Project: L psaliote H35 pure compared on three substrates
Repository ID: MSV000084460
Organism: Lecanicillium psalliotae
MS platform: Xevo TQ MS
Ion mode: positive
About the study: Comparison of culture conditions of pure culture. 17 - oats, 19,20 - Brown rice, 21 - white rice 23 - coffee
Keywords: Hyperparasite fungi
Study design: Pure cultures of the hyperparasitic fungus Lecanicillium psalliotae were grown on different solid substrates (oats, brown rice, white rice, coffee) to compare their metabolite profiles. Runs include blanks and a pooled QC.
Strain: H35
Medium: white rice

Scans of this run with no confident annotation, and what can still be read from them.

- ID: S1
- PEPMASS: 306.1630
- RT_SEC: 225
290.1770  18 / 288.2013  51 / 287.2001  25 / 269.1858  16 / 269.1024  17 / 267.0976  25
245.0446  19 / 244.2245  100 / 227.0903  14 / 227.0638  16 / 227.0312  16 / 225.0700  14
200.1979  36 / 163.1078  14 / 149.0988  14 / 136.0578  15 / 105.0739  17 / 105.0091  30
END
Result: Fragments with one fitting formula: 163.1078 C6H15N2O3+. Formula: undetermined. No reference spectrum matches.

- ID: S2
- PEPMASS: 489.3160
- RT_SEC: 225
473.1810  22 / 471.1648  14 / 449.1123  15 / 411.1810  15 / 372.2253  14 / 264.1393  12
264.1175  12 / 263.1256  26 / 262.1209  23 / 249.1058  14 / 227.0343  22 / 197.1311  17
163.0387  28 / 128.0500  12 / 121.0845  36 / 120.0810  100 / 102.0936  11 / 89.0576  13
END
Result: Fragments with one fitting formula: 128.0500 C9H6N+, 120.0810 C8H10N+. Commonly read as 120.0810 (phenylalanine immonium), though other structures fit. Formula: undetermined. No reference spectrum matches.

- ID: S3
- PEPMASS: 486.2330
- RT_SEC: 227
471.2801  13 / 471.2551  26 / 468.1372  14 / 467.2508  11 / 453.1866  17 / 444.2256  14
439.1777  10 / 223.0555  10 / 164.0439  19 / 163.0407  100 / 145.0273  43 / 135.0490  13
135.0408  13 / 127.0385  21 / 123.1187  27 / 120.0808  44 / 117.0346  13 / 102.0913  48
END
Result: Fragments with one fitting formula: 120.0808 C8H10N+. Commonly read as 120.0808 (phenylalanine immonium), though other structures fit. Formula: undetermined. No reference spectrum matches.

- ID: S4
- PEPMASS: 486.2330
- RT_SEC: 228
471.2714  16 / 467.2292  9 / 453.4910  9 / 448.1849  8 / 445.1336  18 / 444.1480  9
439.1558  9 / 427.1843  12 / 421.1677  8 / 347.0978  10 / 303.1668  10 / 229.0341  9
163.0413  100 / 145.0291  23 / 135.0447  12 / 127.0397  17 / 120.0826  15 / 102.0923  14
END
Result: Fragments with one fitting formula: 127.0397 C6H7O3+. Formula: undetermined. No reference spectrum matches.

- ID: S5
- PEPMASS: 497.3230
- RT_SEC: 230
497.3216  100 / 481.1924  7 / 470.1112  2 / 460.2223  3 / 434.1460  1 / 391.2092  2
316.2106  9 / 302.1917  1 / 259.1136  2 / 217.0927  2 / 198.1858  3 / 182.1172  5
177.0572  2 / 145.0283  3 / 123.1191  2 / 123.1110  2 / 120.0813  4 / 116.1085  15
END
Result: Fragments with one fitting formula: 120.0813 C8H10N+. Commonly read as 120.0813 (phenylalanine immonium), though other structures fit. Formula: undetermined. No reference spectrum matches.

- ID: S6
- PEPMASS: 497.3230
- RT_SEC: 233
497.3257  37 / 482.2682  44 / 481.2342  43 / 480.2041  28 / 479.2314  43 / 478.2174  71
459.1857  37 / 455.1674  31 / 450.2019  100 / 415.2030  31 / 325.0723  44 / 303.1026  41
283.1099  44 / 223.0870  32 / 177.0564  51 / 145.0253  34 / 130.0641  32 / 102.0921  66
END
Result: Fragments with one fitting formula: 102.0921 C5H12NO+. Formula: undetermined. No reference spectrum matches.

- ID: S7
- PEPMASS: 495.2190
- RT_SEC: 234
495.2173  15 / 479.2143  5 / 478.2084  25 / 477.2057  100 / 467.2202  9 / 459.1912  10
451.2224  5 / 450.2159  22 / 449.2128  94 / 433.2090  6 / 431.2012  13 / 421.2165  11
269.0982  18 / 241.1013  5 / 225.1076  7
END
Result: Mass differences fit CH2O2 to 449.2128, CH2O2 + H2O to 431.2012. Formula: undetermined. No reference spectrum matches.

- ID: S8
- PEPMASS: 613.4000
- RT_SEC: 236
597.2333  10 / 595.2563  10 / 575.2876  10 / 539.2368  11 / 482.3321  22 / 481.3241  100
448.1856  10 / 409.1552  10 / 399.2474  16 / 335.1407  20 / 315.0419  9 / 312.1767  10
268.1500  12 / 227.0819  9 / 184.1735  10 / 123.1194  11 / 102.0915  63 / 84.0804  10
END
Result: Fragments with one fitting formula: 102.0915 C5H12NO+, 84.0804 C5H10N+. Formula: undetermined. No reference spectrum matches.

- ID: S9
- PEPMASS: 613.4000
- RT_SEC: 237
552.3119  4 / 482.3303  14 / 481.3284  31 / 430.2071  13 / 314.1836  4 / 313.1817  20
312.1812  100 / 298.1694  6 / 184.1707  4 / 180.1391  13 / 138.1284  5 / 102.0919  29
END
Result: Fragments with one fitting formula: 138.1284 C9H16N+, 102.0919 C5H12NO+. Formula: undetermined. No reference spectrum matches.

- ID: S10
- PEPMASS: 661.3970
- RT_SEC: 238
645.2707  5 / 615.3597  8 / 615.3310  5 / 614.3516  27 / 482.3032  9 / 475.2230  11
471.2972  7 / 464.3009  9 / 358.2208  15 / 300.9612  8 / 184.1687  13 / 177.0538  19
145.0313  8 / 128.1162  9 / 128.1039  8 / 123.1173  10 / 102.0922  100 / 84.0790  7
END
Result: Fragments with one fitting formula: 123.1173 C9H15+, 102.0922 C5H12NO+. Formula: undetermined. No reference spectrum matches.

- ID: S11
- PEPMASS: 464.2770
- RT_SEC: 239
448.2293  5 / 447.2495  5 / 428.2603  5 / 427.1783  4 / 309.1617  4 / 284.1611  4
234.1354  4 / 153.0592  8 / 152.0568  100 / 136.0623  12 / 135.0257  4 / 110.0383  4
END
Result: Best ion formula, uncertain: C25H34N7O2+.
Assigned peaks: 136.0623: C5H6N5+; 152.0568: C5H6N5O+; 234.1354: C11H16N5O+; 284.1611: C14H18N7+; 309.1617: C19H21N2O2+; 447.2495: C25H31N6O2+ (loss of NH3)

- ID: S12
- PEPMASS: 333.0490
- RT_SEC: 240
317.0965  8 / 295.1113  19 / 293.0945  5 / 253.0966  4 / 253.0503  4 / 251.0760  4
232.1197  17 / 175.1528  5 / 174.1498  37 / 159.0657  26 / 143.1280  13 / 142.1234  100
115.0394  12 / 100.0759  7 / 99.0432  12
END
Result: Fragments with one fitting formula: 159.0657 C7H11O4+, 115.0394 C5H7O3+, 100.0759 C5H10NO+. Formula: undetermined. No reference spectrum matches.

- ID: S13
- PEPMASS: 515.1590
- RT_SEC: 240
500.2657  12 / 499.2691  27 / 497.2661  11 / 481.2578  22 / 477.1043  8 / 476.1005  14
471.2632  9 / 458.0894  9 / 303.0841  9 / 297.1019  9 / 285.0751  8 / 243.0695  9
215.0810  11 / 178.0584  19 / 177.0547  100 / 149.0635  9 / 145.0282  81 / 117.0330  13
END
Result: Best ion formula, uncertain: C23H31O11S+.
Assigned peaks: 117.0330: C8H5O+; 145.0282: C9H5O2+; 149.0635: C6H13O2S+; 177.0547: C10H9O3+; 243.0695: C11H15O4S+; 285.0751: C16H13O5+; 297.1019: C11H21O7S+; 303.0841: C20H15OS+

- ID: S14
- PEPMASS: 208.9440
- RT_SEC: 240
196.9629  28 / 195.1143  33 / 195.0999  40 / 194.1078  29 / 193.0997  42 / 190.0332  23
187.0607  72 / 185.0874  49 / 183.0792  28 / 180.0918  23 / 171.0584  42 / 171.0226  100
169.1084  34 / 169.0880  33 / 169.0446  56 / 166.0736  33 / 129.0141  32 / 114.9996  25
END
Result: Formula: undetermined. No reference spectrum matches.

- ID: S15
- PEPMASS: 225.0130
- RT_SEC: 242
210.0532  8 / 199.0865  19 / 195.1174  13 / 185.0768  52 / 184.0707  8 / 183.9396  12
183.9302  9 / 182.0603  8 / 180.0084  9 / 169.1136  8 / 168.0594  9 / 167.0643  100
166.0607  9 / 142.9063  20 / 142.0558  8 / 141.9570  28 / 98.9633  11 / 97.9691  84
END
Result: Reads as inorganic or metal-containing ion. A better scan would help confirm this.

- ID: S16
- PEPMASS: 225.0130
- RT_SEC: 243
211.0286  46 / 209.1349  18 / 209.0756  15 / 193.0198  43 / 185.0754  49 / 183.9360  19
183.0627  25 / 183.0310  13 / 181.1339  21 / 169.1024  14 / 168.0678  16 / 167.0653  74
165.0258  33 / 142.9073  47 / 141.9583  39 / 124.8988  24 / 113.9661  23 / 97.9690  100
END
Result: Reads as inorganic or metal-containing ion. A better scan would help confirm this.

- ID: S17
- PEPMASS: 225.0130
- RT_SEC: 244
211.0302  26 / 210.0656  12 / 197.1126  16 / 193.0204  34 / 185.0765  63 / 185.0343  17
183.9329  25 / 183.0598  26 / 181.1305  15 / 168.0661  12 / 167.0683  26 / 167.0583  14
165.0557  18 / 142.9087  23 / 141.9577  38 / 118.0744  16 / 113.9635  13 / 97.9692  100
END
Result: Reads as inorganic or metal-containing ion. A better scan would help confirm this.

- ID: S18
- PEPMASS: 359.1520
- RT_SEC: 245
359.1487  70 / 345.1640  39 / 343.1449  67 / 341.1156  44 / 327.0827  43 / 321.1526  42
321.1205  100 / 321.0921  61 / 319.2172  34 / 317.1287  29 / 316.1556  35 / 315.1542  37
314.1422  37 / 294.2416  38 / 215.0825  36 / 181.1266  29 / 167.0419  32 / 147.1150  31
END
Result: Formula: undetermined. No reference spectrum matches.

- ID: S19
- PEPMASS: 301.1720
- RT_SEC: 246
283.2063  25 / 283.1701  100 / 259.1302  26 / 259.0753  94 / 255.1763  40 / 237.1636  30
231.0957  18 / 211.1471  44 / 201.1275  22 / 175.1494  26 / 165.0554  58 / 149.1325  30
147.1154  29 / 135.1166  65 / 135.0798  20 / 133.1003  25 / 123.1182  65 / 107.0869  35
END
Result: Fragments with one fitting formula: 149.1325 C11H17+, 135.1166 C10H15+. Formula: undetermined. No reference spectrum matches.

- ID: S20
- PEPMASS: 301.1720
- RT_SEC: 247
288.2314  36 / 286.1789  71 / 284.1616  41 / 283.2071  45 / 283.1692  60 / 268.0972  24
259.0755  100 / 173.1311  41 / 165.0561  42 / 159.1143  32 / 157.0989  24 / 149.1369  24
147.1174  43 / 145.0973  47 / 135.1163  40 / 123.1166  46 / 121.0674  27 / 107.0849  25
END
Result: Fragments with one fitting formula: 147.1174 C11H15+, 145.0973 C6H13N2O2+, 123.1166 C9H15+. Formula: undetermined. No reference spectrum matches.

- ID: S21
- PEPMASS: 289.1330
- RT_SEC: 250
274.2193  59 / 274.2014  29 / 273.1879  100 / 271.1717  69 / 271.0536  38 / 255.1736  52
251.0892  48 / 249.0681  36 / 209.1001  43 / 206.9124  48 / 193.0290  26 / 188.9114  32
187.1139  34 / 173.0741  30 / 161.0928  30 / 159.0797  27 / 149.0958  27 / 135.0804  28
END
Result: Fragments with one fitting formula: 161.0928 C6H13N2O3+. Formula: undetermined. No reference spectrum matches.

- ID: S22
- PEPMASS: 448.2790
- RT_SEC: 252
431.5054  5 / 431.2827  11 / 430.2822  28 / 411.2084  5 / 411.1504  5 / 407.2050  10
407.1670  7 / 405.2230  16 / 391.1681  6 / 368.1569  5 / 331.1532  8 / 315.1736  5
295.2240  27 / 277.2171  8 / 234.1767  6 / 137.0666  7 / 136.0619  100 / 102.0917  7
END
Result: Fragments with one fitting formula: 136.0619 C5H6N5+, 102.0917 C5H12NO+. Commonly read as 136.0619 (protonated adenine), though other structures fit. Formula: undetermined. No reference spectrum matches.

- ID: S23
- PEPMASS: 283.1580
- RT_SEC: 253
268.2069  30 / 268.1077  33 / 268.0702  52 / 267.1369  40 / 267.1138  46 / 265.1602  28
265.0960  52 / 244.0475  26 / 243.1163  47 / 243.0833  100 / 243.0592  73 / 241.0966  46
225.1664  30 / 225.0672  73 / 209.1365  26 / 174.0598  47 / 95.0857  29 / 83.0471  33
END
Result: Fragments with one fitting formula: 95.0857 C7H11+. Formula: undetermined. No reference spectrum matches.

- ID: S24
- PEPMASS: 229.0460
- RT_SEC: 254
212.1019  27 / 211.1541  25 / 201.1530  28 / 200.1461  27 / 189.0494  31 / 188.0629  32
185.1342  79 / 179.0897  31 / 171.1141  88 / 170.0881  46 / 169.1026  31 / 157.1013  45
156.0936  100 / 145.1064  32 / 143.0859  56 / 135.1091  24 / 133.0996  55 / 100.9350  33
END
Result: Formula: undetermined. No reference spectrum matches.

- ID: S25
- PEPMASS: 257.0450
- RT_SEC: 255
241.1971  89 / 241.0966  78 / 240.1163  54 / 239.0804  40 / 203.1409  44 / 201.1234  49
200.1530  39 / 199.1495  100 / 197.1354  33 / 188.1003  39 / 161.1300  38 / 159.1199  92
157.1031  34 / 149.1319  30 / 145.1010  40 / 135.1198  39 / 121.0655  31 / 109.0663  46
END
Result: Formula: undetermined. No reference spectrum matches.
